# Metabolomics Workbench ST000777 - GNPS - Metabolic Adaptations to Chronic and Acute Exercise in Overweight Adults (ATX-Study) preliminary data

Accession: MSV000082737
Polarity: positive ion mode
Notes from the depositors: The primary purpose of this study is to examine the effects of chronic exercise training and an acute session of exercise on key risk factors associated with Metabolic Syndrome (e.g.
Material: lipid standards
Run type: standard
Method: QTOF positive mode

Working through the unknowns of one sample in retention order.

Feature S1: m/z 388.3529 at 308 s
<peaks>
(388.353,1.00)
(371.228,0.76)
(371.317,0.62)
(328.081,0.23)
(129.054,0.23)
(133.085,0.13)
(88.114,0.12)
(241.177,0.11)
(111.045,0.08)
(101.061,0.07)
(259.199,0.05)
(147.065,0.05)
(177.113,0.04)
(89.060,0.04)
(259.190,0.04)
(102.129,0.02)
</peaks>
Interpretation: Composition C24H47NNaO+; not identified further. Another ion of the same compound would help confirm this.

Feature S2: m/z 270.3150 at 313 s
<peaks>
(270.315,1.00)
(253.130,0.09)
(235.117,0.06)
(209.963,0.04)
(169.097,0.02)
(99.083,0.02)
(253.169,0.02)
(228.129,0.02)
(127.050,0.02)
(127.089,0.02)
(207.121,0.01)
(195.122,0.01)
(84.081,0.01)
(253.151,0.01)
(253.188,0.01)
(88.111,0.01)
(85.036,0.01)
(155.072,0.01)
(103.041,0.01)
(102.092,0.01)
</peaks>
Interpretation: Ion formula probably C18H40N+.

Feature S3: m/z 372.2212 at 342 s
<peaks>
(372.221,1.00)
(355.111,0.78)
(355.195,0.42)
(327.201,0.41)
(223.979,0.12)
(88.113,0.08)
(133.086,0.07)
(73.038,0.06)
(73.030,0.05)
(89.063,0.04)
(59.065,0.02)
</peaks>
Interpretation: Ion C15H34NO9+, likely [M+NH4]+ of C15H30O9; structure open.

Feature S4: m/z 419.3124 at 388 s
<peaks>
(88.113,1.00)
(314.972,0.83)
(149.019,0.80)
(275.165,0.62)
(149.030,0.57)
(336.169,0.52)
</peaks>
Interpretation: Ion formula probably C26H43O4+.

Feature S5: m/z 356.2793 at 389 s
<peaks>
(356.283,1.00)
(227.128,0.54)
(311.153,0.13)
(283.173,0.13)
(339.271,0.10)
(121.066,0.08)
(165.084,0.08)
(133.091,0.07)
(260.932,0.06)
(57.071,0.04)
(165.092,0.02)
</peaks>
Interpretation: Formula candidates: C20H38NO4+, score 0.31. Low-mass fragments fit 121.066 C8H9O+.

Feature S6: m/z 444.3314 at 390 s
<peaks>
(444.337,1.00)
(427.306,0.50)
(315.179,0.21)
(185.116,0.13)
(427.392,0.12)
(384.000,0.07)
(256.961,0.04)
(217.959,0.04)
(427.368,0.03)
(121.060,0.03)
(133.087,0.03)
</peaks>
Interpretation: Formula candidates: C24H46NO6+, score 0.87. The first would be C24H42O6 as [M+NH4]+. If C24H46NO6+: peaks explained: 427.306 C24H43O6+, 315.179 C16H27O6+, 185.116 C10H17O3+. Neutral losses: NH3 to 427.306.

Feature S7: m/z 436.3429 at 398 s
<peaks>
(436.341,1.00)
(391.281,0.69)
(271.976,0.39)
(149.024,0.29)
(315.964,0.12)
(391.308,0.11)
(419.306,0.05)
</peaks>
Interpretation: Ion formula probably C26H46NO4+. A better scan would help confirm this.

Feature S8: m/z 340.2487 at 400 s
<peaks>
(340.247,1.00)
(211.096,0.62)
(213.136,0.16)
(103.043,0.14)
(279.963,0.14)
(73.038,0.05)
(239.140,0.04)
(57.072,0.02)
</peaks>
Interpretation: Formula candidates: C19H34NO4+, score 0.17.

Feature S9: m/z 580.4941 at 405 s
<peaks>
(580.494,1.00) <C35H66NO5+ precursor>
(563.469,0.89) <C35H63O5+ (loss of NH3)>
(517.463,0.37) <C34H61O3+ (loss of CH5NO2)>
(293.174,0.25) <C17H25O4+>
(275.164,0.24) <C17H23O3+>
(247.166,0.13)
(229.155,0.08)
(311.184,0.08) <C17H27O5+>
(201.160,0.06)
(191.107,0.06) <C12H15O2+>
(257.148,0.06)
(517.499,0.02)
(187.149,0.02)
(149.093,0.02)
(219.174,0.02)
(215.150,0.02)
(189.096,0.02)
</peaks>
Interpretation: Ion C35H66NO5+, likely [M+NH4]+ of C35H62O5; structure open.

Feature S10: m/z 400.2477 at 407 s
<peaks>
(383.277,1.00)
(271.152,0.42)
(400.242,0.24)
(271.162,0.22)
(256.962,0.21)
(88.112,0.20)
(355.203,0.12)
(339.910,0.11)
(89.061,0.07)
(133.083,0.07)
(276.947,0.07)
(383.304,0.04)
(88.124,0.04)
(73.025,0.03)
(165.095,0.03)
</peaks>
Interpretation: Low-mass fragments fit 89.061 C4H9O2+, 88.112 C5H14N+.

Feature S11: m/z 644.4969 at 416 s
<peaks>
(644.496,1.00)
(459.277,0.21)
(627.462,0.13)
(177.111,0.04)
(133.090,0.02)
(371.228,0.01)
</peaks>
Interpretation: Formula candidates: C36H71NO6P+, score 0.24; C38H66N3O5+, score 0.09.

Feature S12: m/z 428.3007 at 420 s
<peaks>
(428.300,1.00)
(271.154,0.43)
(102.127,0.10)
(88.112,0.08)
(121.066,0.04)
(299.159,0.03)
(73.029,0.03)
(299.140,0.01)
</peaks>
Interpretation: Formula candidates: C23H42NO6+, score 0.64. If C23H42NO6+: peaks explained: 271.154 C14H23O5+, 121.066 C8H9O+, 102.127 C6H16N+, 88.112 C5H14N+, 73.029 C3H5O2+.

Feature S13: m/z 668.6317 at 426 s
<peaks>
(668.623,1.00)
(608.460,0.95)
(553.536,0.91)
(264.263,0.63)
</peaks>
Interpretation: Ion formula probably C45H82NO2+.

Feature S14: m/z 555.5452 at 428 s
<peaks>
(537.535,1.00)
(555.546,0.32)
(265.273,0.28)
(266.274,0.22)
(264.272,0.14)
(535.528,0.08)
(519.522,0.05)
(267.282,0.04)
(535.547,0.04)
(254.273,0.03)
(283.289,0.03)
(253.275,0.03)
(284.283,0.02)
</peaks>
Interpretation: Formula candidates: C34H71N2O3+, score 0.86. The first would be C34H70N2O3 as [M+H]+. If C34H71N2O3+: main product ions: 537.535 C34H69N2O2+, 519.522 C34H67N2O+. Neutral losses: H2O to 537.535.

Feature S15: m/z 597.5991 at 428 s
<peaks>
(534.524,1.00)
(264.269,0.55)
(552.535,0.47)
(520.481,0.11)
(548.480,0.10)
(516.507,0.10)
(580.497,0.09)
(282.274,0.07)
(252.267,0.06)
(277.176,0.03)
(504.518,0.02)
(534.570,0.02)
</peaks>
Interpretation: Likely inorganic or metal-containing ion.

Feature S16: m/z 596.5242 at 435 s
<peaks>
(519.477,1.00) <C34H63O3+ (loss of C2H7NO2)>
(596.527,0.59) <C36H70NO5+ precursor>
(547.466,0.54)
(579.499,0.53) <C36H67O5+ (loss of NH3)>
(547.487,0.30)
(277.178,0.13) <C17H25O3+>
(579.477,0.09)
(249.183,0.08) <C16H25O2+>
(463.428,0.07) <C34H55+ (loss of C2H15NO5)>
(267.183,0.04)
</peaks>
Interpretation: Ion formula probably C36H70NO5+.

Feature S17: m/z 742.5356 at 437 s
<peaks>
(742.536,1.00) <C39H78NNaO8P+ precursor>
(699.494,0.11) <C37H73NaO8P+ (loss of C2H5N)>
(601.518,0.10) <C37H70NaO4+ (loss of C2H8NO4P)>
(579.538,0.09) <C37H71O4+ (loss of C2H7NNaO4P)>
(164.009,0.04) <C2H8NNaO4P+>
(120.967,0.01)
(429.237,0.01) <C20H39NaO6P+>
(619.546,0.01) <C36H76O5P+ (loss of C3H2NNaO3)>
</peaks>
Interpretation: A weak lead: PE 34:0, C39H78NO8P, [M+Na]+.

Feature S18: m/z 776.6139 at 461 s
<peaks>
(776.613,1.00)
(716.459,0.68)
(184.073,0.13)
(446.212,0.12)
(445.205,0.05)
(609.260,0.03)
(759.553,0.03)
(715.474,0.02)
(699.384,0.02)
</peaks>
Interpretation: Ion formula probably C43H87NO8P+. A better scan would help confirm this.

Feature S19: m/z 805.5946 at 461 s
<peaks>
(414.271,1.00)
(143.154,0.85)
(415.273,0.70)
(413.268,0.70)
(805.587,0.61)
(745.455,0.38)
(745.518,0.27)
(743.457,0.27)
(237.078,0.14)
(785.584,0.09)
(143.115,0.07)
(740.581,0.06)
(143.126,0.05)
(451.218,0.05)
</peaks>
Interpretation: Ion formula probably C47H83NO7P+. What was isolated is the M+1 isotope of that ion.
